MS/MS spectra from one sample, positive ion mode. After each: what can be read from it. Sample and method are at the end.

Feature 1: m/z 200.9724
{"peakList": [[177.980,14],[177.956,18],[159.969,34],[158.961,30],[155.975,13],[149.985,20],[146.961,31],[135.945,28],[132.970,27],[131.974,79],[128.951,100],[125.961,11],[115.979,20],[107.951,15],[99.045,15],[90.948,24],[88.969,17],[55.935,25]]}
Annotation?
Likely iron adduct ion: FeC5H7NO4+. Confidence 0.97. RT = 115 s

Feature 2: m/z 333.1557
{"peakList": [[316.129,7,"C16H18N3O4+ loss of NH3"],[315.145,17,"C16H19N4O3+ loss of H2O"],[270.124,7,"C15H16N3O2+ loss of CH5NO2"],[188.071,13,"C11H10NO2+"],[168.074,12],[167.070,100,"C9H11O3+"],[138.063,8],[137.060,88,"C8H9O2+"],[130.065,11,"C9H8N+"],[84.045,5,"C4H6NO+"],[83.061,12,"C4H7N2+"]]}
Annotation?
[M+H]+ of C16H20N4O4; a weak lead is Glutaminyl-tryptophan, NC(=O)CCC(N)C(=O)NC(Cc1c[nH]c2ccccc12)C(=O)O or something close to it. Confidence 0.64. RT = 118 s.
Structure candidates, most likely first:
- Glutaminyl-tryptophan, NC(=O)CCC(N)C(=O)NC(Cc1c[nH]c2ccccc12)C(=O)O as [M+H]+: 64%
- NC(=O)C(N)CCC(=O)NC(Cc1c[nH]c2ccccc12)C(=O)O as [M+H]+: 4%
- PyroGlu-Trp, O=C1CCC(C(=O)NC(Cc2c[nH]c3ccccc23)C(=O)O)N1 as [M+NH4]+: 3%
- other: 29%

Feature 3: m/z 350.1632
{"peakList": [[350.163,100,"C15H28NO6S+ (precursor)"],[332.152,15],[258.115,44],[230.121,29,"C11H20NO2S+"],[212.110,51,"C11H18NOS+"],[211.133,53,"C12H19O3+"],[195.083,12],[193.122,23,"C12H17O2+"],[154.122,11,"C9H16NO+"],[137.096,13,"C9H13O+"],[132.011,85,"C4H6NO2S+"],[122.027,18,"C3H8NO2S+"],[111.081,10,"C7H11O+"],[109.101,17,"C8H13+"],[97.011,13,"C5H5S+"],[91.887,12],[86.097,22,"C5H12N+"],[86.006,22,"C3H4NS+"]]}
Which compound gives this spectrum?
Tentative composition C15H28NO6S+. Confidence 0.57. RT = 158 s

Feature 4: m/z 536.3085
{"peakList": [[377.218,16,"C19H29N4O4+"],[293.133,9],[292.129,78],[290.195,8],[289.191,35,"C17H25N2O2+"],[260.165,7,"C16H22NO2+"],[245.186,15,"C12H25N2O3+"],[222.096,9],[221.092,100,"C11H13N2O3+"],[193.097,13,"C10H13N2O2+"],[157.134,20,"C8H17N2O+"],[136.076,57,"C8H10NO+"],[129.102,11,"C6H13N2O+"],[120.081,9,"C8H10N+"],[110.072,10,"C5H8N3+"],[86.097,92,"C5H12N+"],[72.081,20,"C4H10N+"],[70.066,11,"C4H8N+"]]}
What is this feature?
Tentative composition C26H42N5O7+. Confidence 0.64. RT = 174 s.
Structure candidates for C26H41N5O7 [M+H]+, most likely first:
- CCC(C)C(NC(=O)C(CC(C)C)NC(=O)C(C)NC(=O)CNC(=O)C(N)Cc1ccc(O)cc1)C(=O)O (in silico): 6%
- CCC(C)C(N)C(=O)NC(Cc1ccc(O)cc1)C(=O)NC(CC(C)C)C(=O)NCC(=O)NC(C)C(=O)O: 4%
- other: 90%

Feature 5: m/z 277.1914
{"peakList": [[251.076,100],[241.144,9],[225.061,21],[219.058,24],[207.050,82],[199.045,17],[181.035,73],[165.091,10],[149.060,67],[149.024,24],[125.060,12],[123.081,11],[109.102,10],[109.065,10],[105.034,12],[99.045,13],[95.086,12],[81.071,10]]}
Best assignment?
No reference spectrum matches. No confident formula. Small ions: 165.091 C10H13O2+, 125.060 C7H9O2+, 123.081 C8H11O+, 109.102 C8H13+, 109.065 C7H9O+, 99.045 C5H7O2+, 95.086 C7H11+. RT = 191 s

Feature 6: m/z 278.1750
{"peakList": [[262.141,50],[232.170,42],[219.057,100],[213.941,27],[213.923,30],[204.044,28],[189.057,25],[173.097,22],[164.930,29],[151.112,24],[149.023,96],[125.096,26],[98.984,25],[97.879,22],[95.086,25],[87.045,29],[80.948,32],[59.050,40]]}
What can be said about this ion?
Tentative composition C16H24NO3+. Some main peaks are unassigned, so the spectrum may be mixed. RT = 197 s

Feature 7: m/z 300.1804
{"peakList": [[283.154,46,"C15H23O5+ loss of NH3"],[266.147,18],[265.143,100],[247.133,49,"C15H19O3+ loss of 2 H2O + NH3"],[223.133,52,"C13H19O3+ loss of C2H7NO2"],[205.122,28,"C13H17O2+ loss of C2H9NO3"],[191.143,13,"C13H19O+"],[183.102,74,"C10H15O3+"],[167.107,16,"C10H15O2+"],[165.091,13,"C10H13O2+"],[163.112,13,"C11H15O+"],[155.107,15,"C9H15O2+"],[149.060,15,"C9H9O2+"],[137.096,26,"C9H13O+"],[101.060,19,"C5H9O2+"],[99.045,31,"C5H7O2+"],[95.086,17,"C7H11+"],[69.071,13,"C5H9+"]]}
Identity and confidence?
Ion C15H26NO5+, likely [M+NH4]+ of C15H22O5; structure open. Confidence 0.97. RT = 198 s.
Structure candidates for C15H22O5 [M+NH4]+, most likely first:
- artemisinin, CC1CCC2C(C)C(=O)OC3OC4(C)CCC1C32OO4: 6%
- 3,4-dimethyl-5-carboxyethyl-2-furanhexanoic acid, Cc1c(CCCCCC(=O)O)oc(CCC(=O)O)c1C: 5%
- CC1CCC23OOC(C)(O2)C2OC3(C1)C(C)C(=O)C2C: 4%
- 4,4-bis(2-oxopropyl)nonane-2,5,8-trione, CC(=O)CCC(=O)C(CC(C)=O)(CC(C)=O)CC(C)=O: 4%
- other: 81%

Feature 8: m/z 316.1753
{"peakList": [[188.070,8],[150.063,13],[149.060,100,"C9H9O2+"],[105.034,5,"C7H5O+ benzoyl"],[101.060,4,"C5H9O2+"],[99.044,10,"C5H7O2+"]]}
Identity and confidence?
Likely 2-[2-[2-(2-hydroxyethoxy)ethoxy]ethoxy]ethyl benzoate, O=C(OCCOCCOCCOCCO)c1ccccc1 (C15H22O6, [M+NH4]+). Confidence 0.72. RT = 205 s.
Structure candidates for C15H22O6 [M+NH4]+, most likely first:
- 2-[2-[2-(2-hydroxyethoxy)ethoxy]ethoxy]ethyl benzoate, O=C(OCCOCCOCCOCCO)c1ccccc1: 72%
- other: 28%

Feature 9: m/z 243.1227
{"peakList": [[221.931,8],[167.882,7],[160.964,6],[126.128,6],[123.117,8,"C9H15+"],[121.101,12,"C9H13+"],[119.086,8,"C9H11+"],[113.060,100,"C6H9O2+"],[107.967,17],[100.113,13],[95.086,10,"C7H11+"],[90.977,7],[89.913,7],[85.065,8,"C5H9O+"],[78.030,6],[69.034,7,"C4H5O+"],[57.071,6,"C4H9+"],[53.927,6]]}
Best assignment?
Tentatively C=C(C)C(=O)OCCOCCOC(=O)C(=C)C (C12H18O5, [M+H]+). Confidence 0.59. RT = 259 s.
Structure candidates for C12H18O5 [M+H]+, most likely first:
- C=C(C)C(=O)OCCOCCOC(=O)C(=C)C: 59%
- other: 41%

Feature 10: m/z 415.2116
{"peakList": [[360.023,7],[220.935,8],[135.081,12,"C9H11O+"],[133.065,52,"C9H9O+"],[131.128,6],[129.055,14,"C6H9O3+"],[126.140,7],[120.089,12],[119.086,100,"C9H11+"],[111.044,9,"C6H7O2+"],[101.060,7,"C5H9O2+"],[97.022,6],[91.887,8],[90.977,18],[81.046,7],[71.086,6,"C5H11+"],[65.096,6],[57.071,13,"C4H9+"]]}
Which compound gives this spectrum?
Ion C24H31O6+, likely [M+H]+ of C24H30O6; structure open. Confidence 0.88. RT = 314 s.
Structure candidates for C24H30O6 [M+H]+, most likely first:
- Dimethyldibenzylidene sorbitol, Cc1ccc(C2OC3COC(c4ccc(C)c(C)c4)OC3C(C(O)CO)O2)cc1C: 17%
- Cc1ccc(C2OCC(C3OC(c4ccc(C)c(C)c4)OC3C(O)CO)O2)cc1C: 5%
- CCc1ccc(C2OC3COC(c4ccc(CC)cc4)OC3C(C(O)CO)O2)cc1: 4%
- Cc1cc(C)cc(C2OC3COC(c4cc(C)cc(C)c4)OC3C(C(O)CO)O2)c1: 4%
- Cc1ccc(C2OC3COC(c4ccc(C)cc4C)OC3C(C(O)CO)O2)c(C)c1: 3%
- other: 67%

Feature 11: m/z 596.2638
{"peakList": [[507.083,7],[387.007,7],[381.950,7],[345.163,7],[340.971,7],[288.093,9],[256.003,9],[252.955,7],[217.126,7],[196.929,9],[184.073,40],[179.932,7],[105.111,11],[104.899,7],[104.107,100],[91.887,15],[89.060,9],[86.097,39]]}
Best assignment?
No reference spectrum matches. No confident formula. Small ions: 104.107 C5H14NO+, 89.060 C4H9O2+, 86.097 C5H12N+. Possible markers: 104.107 (choline). RT = 317 s

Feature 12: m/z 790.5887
{"peakList": [[184.073,5],[177.112,12,"C8H17O4+"],[133.086,50,"C6H13O3+"],[117.091,10,"C6H13O2+"],[97.102,5,"C7H13+"],[95.086,4,"C7H11+"],[89.060,100,"C4H9O2+"],[87.045,13,"C4H7O2+"],[85.102,25,"C6H13+"],[83.086,5,"C6H11+"],[73.065,9,"C4H9O+"],[71.086,35,"C5H11+"],[69.071,6,"C5H9+"],[57.071,36,"C4H9+"]]}
What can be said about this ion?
Ion C39H84NO14+, likely [M+NH4]+ of C39H80O14; structure open. Class: Organooxygen compounds. Confidence 0.90. RT = 361 s.
Structure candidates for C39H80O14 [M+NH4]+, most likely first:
- CCCCCCCCCCCCCOCCOCCOCCOCCOCCOCCOCCOCCOCCOCCOCCOCCOCCO: 26%
- CC(C)CCCCCCCCCCOCCOCCOCCOCCOCCOCCOCCOCCOCCOCCOCCOCCOCCO: 5%
- other: 69%

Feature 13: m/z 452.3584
{"peakList": [[386.182,22],[385.178,100],[253.128,14,"C10H21O7+"],[235.118,8,"C10H19O6+"],[207.123,19,"C9H19O5+"],[147.065,14,"C6H11O4+"],[133.086,23,"C6H13O3+"],[131.070,12,"C6H11O3+"],[121.086,13,"C5H13O3+"],[103.076,48,"C5H11O2+"],[103.039,73,"C4H7O3+"],[89.060,27,"C4H9O2+"],[87.045,19,"C4H7O2+"],[85.102,26,"C6H13+"],[85.029,14,"C4H5O2+"],[71.086,39,"C5H11+"],[59.050,15,"C3H7O+"],[57.071,37,"C4H9+"]]}
Best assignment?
Ion C23H50NO7+, likely [M+NH4]+ of C23H46O7; structure open. Class: Carboxylic acids and derivatives. Confidence 0.96. RT = 364 s.
Structure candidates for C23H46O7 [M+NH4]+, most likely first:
- CCCCCCCCCCCCCOCCOCCOCCOCCOCC(=O)O: 30%
- CCCCCCCCCCCCCOC(=O)COCCOCCOCCOCCO: 18%
- other: 52%

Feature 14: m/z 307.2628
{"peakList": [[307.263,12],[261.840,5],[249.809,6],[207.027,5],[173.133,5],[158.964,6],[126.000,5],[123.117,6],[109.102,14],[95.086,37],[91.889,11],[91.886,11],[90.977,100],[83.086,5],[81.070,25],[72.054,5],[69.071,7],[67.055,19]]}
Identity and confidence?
Ion formula C20H35O2+; adduct and structure open. Some main peaks are unassigned, so the spectrum may be mixed. RT = 411 s

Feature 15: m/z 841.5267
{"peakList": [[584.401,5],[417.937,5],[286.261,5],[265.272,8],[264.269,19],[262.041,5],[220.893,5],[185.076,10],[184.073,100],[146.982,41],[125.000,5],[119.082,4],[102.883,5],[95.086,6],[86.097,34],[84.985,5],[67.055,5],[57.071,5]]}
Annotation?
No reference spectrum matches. No confident formula. Small ions: 95.086 C7H11+, 86.097 C5H12N+. RT = 421 s

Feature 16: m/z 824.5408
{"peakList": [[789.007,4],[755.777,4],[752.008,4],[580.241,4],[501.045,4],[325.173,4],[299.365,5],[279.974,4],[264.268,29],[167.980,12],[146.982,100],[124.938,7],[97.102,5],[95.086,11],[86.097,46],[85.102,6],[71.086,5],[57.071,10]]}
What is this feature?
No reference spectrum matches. No confident formula. Small ions: 95.086 C7H11+, 86.097 C5H12N+, 85.102 C6H13+. Possible markers: 86.097 (leucine or isoleucine immonium). RT = 493 s

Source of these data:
Source: Homo sapiens
Acquired on: Q Exactive
Study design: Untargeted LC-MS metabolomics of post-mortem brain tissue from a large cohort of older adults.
Material: brain tissue
Study: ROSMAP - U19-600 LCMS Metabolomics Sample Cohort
Tags: brain
